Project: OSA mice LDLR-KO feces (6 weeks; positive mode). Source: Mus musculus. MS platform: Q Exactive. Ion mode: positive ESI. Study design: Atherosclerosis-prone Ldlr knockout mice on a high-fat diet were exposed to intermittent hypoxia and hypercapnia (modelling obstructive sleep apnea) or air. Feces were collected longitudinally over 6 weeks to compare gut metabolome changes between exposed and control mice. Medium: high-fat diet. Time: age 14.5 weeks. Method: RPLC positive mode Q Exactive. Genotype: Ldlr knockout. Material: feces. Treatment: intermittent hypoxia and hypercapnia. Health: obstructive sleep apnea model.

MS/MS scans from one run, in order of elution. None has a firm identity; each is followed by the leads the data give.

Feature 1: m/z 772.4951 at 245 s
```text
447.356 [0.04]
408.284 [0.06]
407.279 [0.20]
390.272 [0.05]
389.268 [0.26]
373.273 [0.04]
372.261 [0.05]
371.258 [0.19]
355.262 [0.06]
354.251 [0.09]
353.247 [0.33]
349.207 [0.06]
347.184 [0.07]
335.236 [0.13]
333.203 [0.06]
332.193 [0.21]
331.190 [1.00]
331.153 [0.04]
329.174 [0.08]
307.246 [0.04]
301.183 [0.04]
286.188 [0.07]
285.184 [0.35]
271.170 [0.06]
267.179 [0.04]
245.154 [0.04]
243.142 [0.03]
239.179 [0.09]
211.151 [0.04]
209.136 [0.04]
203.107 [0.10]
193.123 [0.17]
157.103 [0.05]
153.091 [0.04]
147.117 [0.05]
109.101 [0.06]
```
Low-mass fragments fit 147.117 C11H15+, 109.101 C8H13+.

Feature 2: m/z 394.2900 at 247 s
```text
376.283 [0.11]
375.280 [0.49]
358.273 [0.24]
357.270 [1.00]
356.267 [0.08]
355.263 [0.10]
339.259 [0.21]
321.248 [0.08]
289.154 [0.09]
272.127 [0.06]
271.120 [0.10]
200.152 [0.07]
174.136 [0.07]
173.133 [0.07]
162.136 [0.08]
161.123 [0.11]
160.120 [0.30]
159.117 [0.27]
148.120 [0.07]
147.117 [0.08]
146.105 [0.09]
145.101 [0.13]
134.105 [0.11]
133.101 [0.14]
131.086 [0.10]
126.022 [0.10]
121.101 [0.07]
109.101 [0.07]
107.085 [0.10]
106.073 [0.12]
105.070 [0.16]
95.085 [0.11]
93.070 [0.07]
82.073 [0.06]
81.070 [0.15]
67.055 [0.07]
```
Low-mass fragments fit 173.133 C13H17+, 159.117 C12H15+, 147.117 C11H15+, 145.101 C11H13+, 133.101 C10H13+, 131.086 C10H11+, 121.101 C9H13+, 109.101 C8H13+, 107.085 C8H11+, 105.070 C8H9+, 95.085 C7H11+, 93.070 C7H9+, 81.070 C6H9+, 67.055 C5H7+.

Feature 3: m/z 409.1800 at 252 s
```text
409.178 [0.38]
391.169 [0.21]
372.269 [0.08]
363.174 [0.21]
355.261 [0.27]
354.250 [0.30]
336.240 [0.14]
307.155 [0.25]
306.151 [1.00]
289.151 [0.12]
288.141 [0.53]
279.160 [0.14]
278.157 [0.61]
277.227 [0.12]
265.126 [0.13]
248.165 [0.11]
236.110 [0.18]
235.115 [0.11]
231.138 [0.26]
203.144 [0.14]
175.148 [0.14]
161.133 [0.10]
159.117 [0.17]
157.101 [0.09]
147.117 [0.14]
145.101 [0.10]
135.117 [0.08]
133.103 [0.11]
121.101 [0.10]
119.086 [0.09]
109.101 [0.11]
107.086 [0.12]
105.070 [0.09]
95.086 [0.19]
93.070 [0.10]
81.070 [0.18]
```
Tentative formulas, best first: C20H29N2O5S+ (score 0.26, explains 85%). Losses from the precursor: H2O to 391.169, CH2O2 to 363.174. Low-mass fragments fit 161.133 C12H17+, 159.117 C12H15+, 157.101 C12H13+, 147.117 C11H15+, 145.101 C11H13+, 135.117 C10H15+, 121.101 C9H13+, 119.086 C9H11+, 109.101 C8H13+, 107.086 C8H11+, 105.070 C8H9+, 95.086 C7H11+, 93.070 C7H9+, 81.070 C6H9+.

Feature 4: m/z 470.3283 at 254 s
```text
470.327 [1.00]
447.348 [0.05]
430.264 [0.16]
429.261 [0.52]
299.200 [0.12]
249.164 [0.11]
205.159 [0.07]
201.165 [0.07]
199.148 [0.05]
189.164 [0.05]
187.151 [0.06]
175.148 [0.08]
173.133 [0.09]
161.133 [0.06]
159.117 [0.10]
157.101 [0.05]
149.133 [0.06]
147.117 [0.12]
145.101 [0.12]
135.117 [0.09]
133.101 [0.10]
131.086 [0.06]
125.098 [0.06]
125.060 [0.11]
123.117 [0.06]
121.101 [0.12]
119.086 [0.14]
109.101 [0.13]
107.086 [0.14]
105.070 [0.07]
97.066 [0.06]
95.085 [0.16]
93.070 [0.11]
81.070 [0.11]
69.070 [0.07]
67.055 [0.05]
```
Ion formula probably C29H44NO4+. This ion alone may not settle the call.
Peak assignments: 470.327 = precursor; 299.200 = C20H27O2+; 249.164 = C19H21+; 205.159 = C14H21O+; 201.165 = C15H21+; 199.148 = C15H19+; 189.164 = C14H21+; 175.148 = C13H19+; 173.133 = C13H17+; 161.133 = C12H17+; 159.117 = C12H15+; 157.101 = C12H13+; 149.133 = C11H17+; 147.117 = C11H15+; 145.101 = C11H13+; 135.117 = C10H15+; 133.101 = C10H13+; 131.086 = C10H11+; 125.060 = C7H9O2+; 123.117 = C9H15+; 121.101 = C9H13+; 119.086 = C9H11+; 109.101 = C8H13+; 107.086 = C8H11+; 105.070 = C8H9+; 97.066 = C6H9O+; 95.085 = C7H11+; 93.070 = C7H9+; 81.070 = C6H9+; 69.070 = C5H9+; 67.055 = C5H7+

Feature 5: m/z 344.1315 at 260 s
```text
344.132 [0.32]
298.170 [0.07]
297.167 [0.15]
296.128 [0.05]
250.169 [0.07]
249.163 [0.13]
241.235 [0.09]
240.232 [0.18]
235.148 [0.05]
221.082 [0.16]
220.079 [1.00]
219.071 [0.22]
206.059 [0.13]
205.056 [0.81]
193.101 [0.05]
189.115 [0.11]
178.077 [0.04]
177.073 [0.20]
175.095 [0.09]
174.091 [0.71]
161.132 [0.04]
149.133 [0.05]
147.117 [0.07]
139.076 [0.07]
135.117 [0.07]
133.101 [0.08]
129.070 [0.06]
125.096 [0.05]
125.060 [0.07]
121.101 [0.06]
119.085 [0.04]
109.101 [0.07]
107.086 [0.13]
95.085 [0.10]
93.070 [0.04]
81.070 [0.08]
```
Tentative formulas, best first: C19H22NO3S+ (score 0.43, explains 80%). Low-mass fragments fit 147.117 C11H15+, 135.117 C10H15+, 133.101 C10H13+, 129.070 C10H9+, 121.101 C9H13+, 109.101 C8H13+, 107.086 C8H11+, 95.085 C7H11+, 81.070 C6H9+.

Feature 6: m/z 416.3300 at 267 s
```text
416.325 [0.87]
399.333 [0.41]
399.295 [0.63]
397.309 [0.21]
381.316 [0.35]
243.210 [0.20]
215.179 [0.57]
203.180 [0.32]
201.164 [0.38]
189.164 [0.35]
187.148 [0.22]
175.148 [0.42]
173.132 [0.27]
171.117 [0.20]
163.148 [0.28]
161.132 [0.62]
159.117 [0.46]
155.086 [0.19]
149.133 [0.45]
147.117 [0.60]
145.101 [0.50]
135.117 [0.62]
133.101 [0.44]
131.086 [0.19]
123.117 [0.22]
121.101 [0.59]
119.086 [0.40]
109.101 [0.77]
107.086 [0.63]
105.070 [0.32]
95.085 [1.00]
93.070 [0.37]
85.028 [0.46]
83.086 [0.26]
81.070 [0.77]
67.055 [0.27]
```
Tentative formulas, best first: C30H42N+ (score 0.37, explains 91%). Low-mass fragments fit 163.148 C12H19+, 161.132 C12H17+, 155.086 C12H11+, 149.133 C11H17+, 147.117 C11H15+, 145.101 C11H13+, 135.117 C10H15+, 133.101 C10H13+, 131.086 C10H11+, 123.117 C9H15+, 121.101 C9H13+, 119.086 C9H11+, 109.101 C8H13+, 107.086 C8H11+, 105.070 C8H9+, 95.085 C7H11+, 93.070 C7H9+, 85.028 C4H5O2+, 83.086 C6H11+, 81.070 C6H9+, 67.055 C5H7+.

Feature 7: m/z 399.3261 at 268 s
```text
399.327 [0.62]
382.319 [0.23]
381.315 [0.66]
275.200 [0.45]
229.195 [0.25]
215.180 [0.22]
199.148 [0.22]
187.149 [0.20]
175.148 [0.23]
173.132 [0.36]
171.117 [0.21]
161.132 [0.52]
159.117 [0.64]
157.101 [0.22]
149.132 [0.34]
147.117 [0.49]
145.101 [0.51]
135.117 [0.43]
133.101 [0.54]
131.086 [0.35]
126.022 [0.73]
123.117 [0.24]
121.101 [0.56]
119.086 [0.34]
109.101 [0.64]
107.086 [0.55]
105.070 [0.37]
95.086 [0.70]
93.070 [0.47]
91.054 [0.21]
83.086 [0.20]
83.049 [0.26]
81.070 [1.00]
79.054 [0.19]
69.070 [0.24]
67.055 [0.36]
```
Ion formula probably C27H43O2+.
Peak assignments: 399.327 = precursor; 381.315 = C27H41O+ (H2O lost); 275.200 = C18H27O2+; 229.195 = C17H25+; 215.180 = C16H23+; 199.148 = C15H19+; 187.149 = C14H19+; 175.148 = C13H19+; 173.132 = C13H17+; 171.117 = C13H15+; 161.132 = C12H17+; 159.117 = C12H15+; 157.101 = C12H13+; 149.132 = C11H17+; 147.117 = C11H15+; 145.101 = C11H13+; 135.117 = C10H15+; 133.101 = C10H13+; 131.086 = C10H11+; 123.117 = C9H15+; 121.101 = C9H13+; 119.086 = C9H11+; 109.101 = C8H13+; 107.086 = C8H11+; 105.070 = C8H9+; 95.086 = C7H11+; 93.070 = C7H9+; 91.054 = C7H7+; 83.086 = C6H11+; 83.049 = C5H7O+; 81.070 = C6H9+; 79.054 = C6H7+; 69.070 = C5H9+; 67.055 = C5H7+

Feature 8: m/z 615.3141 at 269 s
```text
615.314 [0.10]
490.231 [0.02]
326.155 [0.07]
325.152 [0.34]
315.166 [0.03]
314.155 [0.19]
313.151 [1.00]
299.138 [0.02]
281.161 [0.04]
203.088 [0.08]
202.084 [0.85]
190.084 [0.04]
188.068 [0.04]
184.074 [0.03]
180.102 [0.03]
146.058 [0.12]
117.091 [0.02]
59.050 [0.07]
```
Likely Urobilinogen, CCC1=C(C)C(Cc2[nH]c(Cc3[nH]c(CC4NC(=O)C(C)=C4CC)c(C)c3CCC(=O)O)c(CCC(=O)O)c2C)NC1=O (C33H44N4O6, [M+Na]+).
Peak assignments: 615.314 = precursor; 146.058 = C7H9NNaO+; 59.050 = C3H7O+
Chance of each structure for C33H44N4O6 [M+Na]+: Urobilinogen, CCC1=C(C)C(Cc2[nH]c(Cc3[nH]c(CC4NC(=O)C(C)=C4CC)c(C)c3CCC(=O)O)c(CCC(=O)O)c2C)NC1=O: 0.73; CCC1=C(C)C(Cc2[nH]c(Cc3[nH]c(CC4NC(=O)C(CC)=C4C)c(C)c3CCC(=O)O)c(CCC(=O)O)c2C)NC1=O: 0.08; other: 0.19

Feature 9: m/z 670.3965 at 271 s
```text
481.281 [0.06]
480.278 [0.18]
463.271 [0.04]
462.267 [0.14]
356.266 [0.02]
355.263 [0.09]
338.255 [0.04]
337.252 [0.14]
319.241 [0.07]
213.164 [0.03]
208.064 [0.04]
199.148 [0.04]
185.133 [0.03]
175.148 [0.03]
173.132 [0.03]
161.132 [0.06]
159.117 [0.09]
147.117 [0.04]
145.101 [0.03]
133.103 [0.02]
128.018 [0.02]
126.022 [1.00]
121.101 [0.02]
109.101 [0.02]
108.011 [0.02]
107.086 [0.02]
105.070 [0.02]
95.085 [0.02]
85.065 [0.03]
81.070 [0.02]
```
Ion formula probably C35H60NO9S+.
Peak assignments: 480.278 = C26H42NO5S+; 355.263 = C24H35O2+; 337.252 = C24H33O+; 319.241 = C24H31+; 161.132 = C12H17+; 159.117 = C12H15+; 126.022 = C2H8NO3S+

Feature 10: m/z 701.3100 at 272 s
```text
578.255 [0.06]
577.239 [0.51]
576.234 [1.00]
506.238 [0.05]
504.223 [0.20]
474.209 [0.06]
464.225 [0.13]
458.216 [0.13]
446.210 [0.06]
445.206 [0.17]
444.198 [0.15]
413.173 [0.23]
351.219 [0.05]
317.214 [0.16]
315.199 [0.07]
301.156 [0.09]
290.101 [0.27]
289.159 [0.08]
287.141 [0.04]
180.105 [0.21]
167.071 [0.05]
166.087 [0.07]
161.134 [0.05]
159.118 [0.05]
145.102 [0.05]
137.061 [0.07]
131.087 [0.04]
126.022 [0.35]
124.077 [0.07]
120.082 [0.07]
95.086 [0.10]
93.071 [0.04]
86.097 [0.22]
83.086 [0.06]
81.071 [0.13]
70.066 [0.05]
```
Low-mass fragments fit 124.077 C7H10NO+, 95.086 C7H11+, 86.097 C5H12N+, 83.086 C6H11+, 81.071 C6H9+.

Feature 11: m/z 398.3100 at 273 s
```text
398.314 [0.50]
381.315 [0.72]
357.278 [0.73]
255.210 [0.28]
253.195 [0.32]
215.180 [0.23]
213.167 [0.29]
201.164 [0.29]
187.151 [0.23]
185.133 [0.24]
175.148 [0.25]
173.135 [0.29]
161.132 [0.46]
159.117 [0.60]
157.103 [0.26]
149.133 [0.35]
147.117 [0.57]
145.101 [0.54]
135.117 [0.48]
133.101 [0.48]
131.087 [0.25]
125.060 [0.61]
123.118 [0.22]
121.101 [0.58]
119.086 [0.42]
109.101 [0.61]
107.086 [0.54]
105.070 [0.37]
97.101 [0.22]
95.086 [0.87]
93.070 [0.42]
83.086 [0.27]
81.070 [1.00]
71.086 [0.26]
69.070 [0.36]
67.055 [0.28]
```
Low-mass fragments fit 161.132 C12H17+, 159.117 C12H15+, 149.133 C11H17+, 147.117 C11H15+, 145.101 C11H13+, 135.117 C10H15+, 133.101 C10H13+, 123.118 C9H15+, 121.101 C9H13+, 119.086 C9H11+, 109.101 C8H13+, 107.086 C8H11+, 105.070 C8H9+, 97.101 C7H13+, 95.086 C7H11+, 93.070 C7H9+, 83.086 C6H11+, 81.070 C6H9+, 71.086 C5H11+, 69.070 C5H9+, 67.055 C5H7+.

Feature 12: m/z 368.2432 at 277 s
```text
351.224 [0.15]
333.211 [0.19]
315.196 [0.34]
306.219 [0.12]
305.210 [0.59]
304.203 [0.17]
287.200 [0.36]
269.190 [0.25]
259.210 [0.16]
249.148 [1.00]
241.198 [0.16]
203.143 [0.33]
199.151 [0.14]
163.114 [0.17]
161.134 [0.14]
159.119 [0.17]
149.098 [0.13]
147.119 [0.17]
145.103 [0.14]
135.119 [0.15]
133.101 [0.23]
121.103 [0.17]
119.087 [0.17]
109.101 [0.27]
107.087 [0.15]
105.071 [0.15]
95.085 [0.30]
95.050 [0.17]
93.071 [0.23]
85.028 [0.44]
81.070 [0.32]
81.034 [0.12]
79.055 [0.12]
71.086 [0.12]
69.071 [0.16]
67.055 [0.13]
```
Ion formula probably C20H34NO5+.
Peak assignments: 315.196 = C20H27O3+ (2 H2O + NH3 lost); 305.210 = C19H29O3+ (CH5NO2 lost); 287.200 = C19H27O2+ (CH7NO3 lost); 269.190 = C19H25O+ (CH9NO4 lost); 249.148 = C15H21O3+; 203.143 = C14H19O+; 133.101 = C10H13+; 121.103 = C9H13+; 119.087 = C9H11+; 109.101 = C8H13+; 107.087 = C8H11+; 105.071 = C8H9+; 95.085 = C7H11+; 95.050 = C6H7O+; 93.071 = C7H9+; 85.028 = C4H5O2+; 81.070 = C6H9+; 81.034 = C5H5O+; 79.055 = C6H7+; 71.086 = C5H11+; 69.071 = C5H9+; 67.055 = C5H7+

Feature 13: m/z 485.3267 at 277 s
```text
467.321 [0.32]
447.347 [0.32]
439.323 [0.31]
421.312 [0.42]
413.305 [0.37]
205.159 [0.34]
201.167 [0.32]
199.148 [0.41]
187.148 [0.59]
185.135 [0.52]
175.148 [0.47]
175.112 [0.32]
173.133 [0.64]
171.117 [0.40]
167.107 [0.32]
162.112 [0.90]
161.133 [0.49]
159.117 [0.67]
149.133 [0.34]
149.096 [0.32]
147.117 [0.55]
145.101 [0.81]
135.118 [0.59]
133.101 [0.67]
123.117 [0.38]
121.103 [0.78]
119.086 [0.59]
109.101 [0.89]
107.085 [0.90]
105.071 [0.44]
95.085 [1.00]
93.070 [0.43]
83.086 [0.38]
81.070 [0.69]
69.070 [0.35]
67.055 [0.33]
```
Composition C30H45O5+; not identified further. A better scan would help confirm this.
Peak assignments: 439.323 = C29H43O3+ (CH2O2 lost); 421.312 = C29H41O2+ (CH2O2 + H2O lost); 413.305 = C27H41O3+ (C3H4O2 lost); 205.159 = C14H21O+; 199.148 = C15H19+; 187.148 = C14H19+; 175.148 = C13H19+; 175.112 = C12H15O+; 173.133 = C13H17+; 171.117 = C13H15+; 167.107 = C10H15O2+; 161.133 = C12H17+; 159.117 = C12H15+; 149.133 = C11H17+; 149.096 = C10H13O+; 147.117 = C11H15+; 145.101 = C11H13+; 133.101 = C10H13+; 123.117 = C9H15+; 121.103 = C9H13+; 119.086 = C9H11+; 109.101 = C8H13+; 107.085 = C8H11+; 105.071 = C8H9+; 95.085 = C7H11+; 93.070 = C7H9+; 83.086 = C6H11+; 81.070 = C6H9+; 69.070 = C5H9+; 67.055 = C5H7+

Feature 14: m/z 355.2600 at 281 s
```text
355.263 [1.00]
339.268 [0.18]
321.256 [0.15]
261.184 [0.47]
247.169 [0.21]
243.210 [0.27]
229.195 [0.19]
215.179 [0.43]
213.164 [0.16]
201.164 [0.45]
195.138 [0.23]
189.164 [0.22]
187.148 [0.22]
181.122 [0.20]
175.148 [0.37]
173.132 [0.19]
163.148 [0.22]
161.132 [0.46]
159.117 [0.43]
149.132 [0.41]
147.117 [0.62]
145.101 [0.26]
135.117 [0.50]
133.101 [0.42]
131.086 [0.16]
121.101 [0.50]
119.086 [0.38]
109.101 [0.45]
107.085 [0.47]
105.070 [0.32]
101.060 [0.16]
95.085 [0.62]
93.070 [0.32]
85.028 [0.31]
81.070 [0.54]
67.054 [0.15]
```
Tentative formulas, best first: C19H35N2O4+ (score 0.25, explains 95%). Low-mass fragments fit 149.132 C11H17+, 147.117 C11H15+, 145.101 C11H13+, 135.117 C10H15+, 133.101 C10H13+, 131.086 C10H11+, 121.101 C9H13+, 119.086 C9H11+, 109.101 C8H13+, 107.085 C8H11+, 105.070 C8H9+, 95.085 C7H11+, 93.070 C7H9+, 85.028 C4H5O2+, 81.070 C6H9+, 67.054 C5H7+.

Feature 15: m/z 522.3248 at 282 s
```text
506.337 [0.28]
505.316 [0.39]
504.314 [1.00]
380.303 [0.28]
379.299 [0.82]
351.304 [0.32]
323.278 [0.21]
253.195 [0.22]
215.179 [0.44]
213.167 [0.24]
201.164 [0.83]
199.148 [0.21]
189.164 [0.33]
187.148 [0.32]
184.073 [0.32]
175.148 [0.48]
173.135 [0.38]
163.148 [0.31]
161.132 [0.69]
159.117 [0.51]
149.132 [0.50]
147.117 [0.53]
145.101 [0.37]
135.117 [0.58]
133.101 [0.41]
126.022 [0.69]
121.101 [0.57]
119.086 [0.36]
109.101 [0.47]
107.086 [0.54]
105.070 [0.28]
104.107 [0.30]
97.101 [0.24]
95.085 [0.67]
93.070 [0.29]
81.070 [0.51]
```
Tentative formulas, best first: C29H48NO5S+ (score 0.65, explains 96%); C32H44NO5+ (score 0.33, explains 90%). If C29H48NO5S+: main product ions: 504.314 C29H46NO4S+, 379.299 C27H39O+, 351.304 C26H39+, 323.278 C21H39S+, 253.195 C19H25+, 215.179 C16H23+, 213.167 C13H25S+, 201.164 C15H21+, 199.148 C15H19+, 189.164 C14H21+, 187.148 C14H19+, 175.148 C13H19+, 173.135 C10H21S+, 163.148 C12H19+, 161.132 C12H17+, 159.117 C12H15+, 149.132 C11H17+, 147.117 C11H15+, 145.101 C11H13+, 135.117 C10H15+, 133.101 C10H13+, 126.022 C2H8NO3S+, 121.101 C9H13+, 119.086 C9H11+, 109.101 C8H13+, 107.086 C8H11+, 105.070 C8H9+, 104.107 C5H14NO+, 97.101 C7H13+, 95.085 C7H11+, 93.070 C7H9+, 81.070 C6H9+. Losses from the precursor: H2O to 504.314.

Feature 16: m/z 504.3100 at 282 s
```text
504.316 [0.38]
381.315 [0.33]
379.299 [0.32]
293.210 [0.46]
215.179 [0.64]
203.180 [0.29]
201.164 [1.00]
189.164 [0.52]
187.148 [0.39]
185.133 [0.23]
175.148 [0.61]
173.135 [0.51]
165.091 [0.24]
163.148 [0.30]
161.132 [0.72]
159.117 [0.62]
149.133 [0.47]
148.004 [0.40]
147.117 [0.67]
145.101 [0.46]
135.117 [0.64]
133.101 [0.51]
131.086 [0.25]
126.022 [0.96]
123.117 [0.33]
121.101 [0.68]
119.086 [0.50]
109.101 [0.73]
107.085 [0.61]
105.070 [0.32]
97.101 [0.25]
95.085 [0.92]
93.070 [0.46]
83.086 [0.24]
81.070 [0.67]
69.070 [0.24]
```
Ion formula probably C29H46NO4S+. This ion alone may not settle the call.
Peak assignments: 504.316 = precursor; 379.299 = C27H39O+; 293.210 = C18H29O3+; 215.179 = C16H23+; 203.180 = C15H23+; 201.164 = C15H21+; 189.164 = C14H21+; 187.148 = C14H19+; 185.133 = C14H17+; 175.148 = C13H19+; 173.135 = C10H21S+; 165.091 = C10H13O2+; 163.148 = C12H19+; 161.132 = C12H17+; 159.117 = C12H15+; 149.133 = C11H17+; 147.117 = C11H15+; 145.101 = C11H13+; 135.117 = C10H15+; 133.101 = C10H13+; 131.086 = C10H11+; 126.022 = C2H8NO3S+; 123.117 = C9H15+; 121.101 = C9H13+; 119.086 = C9H11+; 109.101 = C8H13+; 107.085 = C8H11+; 105.070 = C8H9+; 97.101 = C7H13+; 95.085 = C7H11+; 93.070 = C7H9+; 83.086 = C6H11+; 81.070 = C6H9+; 69.070 = C5H9+
